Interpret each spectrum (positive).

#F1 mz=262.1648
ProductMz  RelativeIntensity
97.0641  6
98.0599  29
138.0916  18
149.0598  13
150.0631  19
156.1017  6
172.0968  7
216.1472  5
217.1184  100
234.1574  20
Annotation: Low-mass fragments fit 172.0968 C8H14NO3+, 156.1017 C8H14NO2+, 98.0599 C5H8NO+. tR 3.3 min.

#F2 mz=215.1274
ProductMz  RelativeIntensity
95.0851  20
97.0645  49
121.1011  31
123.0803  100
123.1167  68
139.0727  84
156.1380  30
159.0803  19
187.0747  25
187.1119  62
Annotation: Best ion formula, uncertain: C11H19O4+. The call may need more than this one scan. tR 3.3 min.

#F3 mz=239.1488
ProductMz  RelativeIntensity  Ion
121.1011  9  C9H13+
123.0805  9  C8H11O+
133.0860  100  C6H13O3+ from *CCOCCOCCO
151.0728  10
151.0965  8  C6H15O4+ from *OCCOCCOCCO
177.1122  12  C8H17O4+ from *CCOCCOCCOCCO
193.1225  9
195.1230  8  C8H19O5+ (C2H4O lost)
221.1172  10
239.1510  21  C10H23O6+ precursor
Annotation: [M+H]+ of C10H22O6, probably pentaethylene glycol, OCCOCCOCCOCCOCCO. Class: Organooxygen compounds. (p = 0.86). tR 3.3 min.
Chance of each structure for C10H22O6 [M+H]+: pentaethylene glycol, OCCOCCOCCOCCOCCO (0.86) | none of these (0.14)

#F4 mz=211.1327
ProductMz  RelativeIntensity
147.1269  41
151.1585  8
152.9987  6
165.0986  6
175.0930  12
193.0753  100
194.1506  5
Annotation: Ion formula C12H19O3+; adduct and structure open. A better scan would help confirm this. Some main peaks are unassigned, so the spectrum may be mixed. tR 3.4 min.

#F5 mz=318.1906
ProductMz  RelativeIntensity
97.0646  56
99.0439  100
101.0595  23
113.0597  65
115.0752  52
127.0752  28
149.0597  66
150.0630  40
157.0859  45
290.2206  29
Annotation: Tentative formulas, best first: C15H28NO6+ (86% of fragment height). Under C15H28NO6+: main product ions: 157.0859 C8H13O3+, 149.0597 C9H9O2+, 127.0752 C7H11O2+, 115.0752 C6H11O2+, 113.0597 C6H9O2+, 101.0595 C5H9O2+, 99.0439 C5H7O2+, 97.0646 C6H9O+. tR 3.4 min.

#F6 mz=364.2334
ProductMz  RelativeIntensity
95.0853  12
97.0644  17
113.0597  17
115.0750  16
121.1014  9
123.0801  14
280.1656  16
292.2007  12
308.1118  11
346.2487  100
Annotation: Low-mass fragments fit 121.1014 C9H13+, 113.0597 C6H9O2+, 95.0853 C7H11+. tR 3.4 min.

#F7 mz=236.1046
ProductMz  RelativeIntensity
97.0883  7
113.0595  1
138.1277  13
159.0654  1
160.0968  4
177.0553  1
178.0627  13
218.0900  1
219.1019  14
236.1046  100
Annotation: Losses from the precursor: H3PO4 to 138.1277. Low-mass fragments fit 160.0968 C7H14NO3+, 138.1277 C9H16N+, 113.0595 C6H9O2+. tR 3.4 min.

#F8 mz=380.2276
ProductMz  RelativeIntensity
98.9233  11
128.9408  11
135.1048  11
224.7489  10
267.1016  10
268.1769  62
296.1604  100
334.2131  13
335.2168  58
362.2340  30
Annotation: Best ion formula, uncertain: C17H34NO8+. This ion alone may not settle the call. tR 3.4 min.

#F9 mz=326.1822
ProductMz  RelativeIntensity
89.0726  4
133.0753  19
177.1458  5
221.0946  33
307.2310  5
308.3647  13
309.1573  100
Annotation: Ion formula C13H28NO8+; adduct and structure open. A better scan would help confirm this. tR 3.5 min.

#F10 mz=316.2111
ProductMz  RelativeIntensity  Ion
102.0912  34  C5H12NO+
123.1168  10  C9H15+
128.1071  2  C7H14NO+
159.0654  3  C7H11O4+
176.0919  12  C7H14NO4+
184.1697  2  C11H22NO+
216.1232  38  C10H18NO4+
316.2119  100  C16H30NO5+ precursor
Annotation: [M+H]+ of C16H29NO5; a weak lead is COC(=O)CCC(=O)OCCN1C(C)(C)CC(O)CC1(C)C or something close to it. Class: Fatty Acyls. (p = 0.52). tR 3.6 min.
Chance of each structure for C16H29NO5 [M+H]+: COC(=O)CCC(=O)OCCN1C(C)(C)CC(O)CC1(C)C (0.37) | C=C(CC(=O)OC)OOCCN1C(C)(C)CC(O)CC1(C)C (0.07) | COC(=O)CCC(=O)OCCN1C(C)(C)CCC(O)C1(C)C (0.05) | none of these (0.51)

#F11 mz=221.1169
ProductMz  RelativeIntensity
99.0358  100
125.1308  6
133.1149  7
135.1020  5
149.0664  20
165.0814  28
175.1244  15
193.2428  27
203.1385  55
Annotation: Ion formula C13H17O3+; adduct and structure open. A better scan would help confirm this. Some main peaks are unassigned, so the spectrum may be mixed. tR 3.6 min.

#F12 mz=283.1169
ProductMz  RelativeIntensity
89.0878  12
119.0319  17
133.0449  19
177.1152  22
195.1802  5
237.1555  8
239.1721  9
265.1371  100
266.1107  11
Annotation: Ion formula C14H19O6+; adduct and structure open. A better scan would help confirm this. Some main peaks are unassigned, so the spectrum may be mixed. tR 3.6 min.

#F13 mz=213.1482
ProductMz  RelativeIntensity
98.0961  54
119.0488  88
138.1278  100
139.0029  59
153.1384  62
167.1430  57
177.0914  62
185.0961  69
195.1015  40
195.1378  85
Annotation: Ion C12H21O3+, likely [M+H]+ of C12H20O3; structure open. tR 3.7 min.

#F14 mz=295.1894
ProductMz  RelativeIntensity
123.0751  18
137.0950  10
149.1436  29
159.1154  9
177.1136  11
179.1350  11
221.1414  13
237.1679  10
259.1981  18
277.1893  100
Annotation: Ion formula C17H27O4+; adduct and structure open. A better scan would help confirm this. Some main peaks are unassigned, so the spectrum may be mixed. tR 3.7 min.

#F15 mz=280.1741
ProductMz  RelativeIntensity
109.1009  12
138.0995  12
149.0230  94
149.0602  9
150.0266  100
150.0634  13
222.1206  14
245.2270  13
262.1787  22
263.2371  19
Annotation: Low-mass fragments fit 109.1009 C8H13+. tR 3.7 min.

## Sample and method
Organism or sample type: Homo sapiens
Instrument: LTQ Orbitrap Velos
Method: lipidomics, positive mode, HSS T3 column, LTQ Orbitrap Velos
Treatment: icMERS-CoV infection
Time: 24 h
Material: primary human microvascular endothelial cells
Extract: MPLEx chloroform phase (lipids)
Dataset: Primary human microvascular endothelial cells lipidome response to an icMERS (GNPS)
Keywords: omics, lipidomics, MERS-CoV
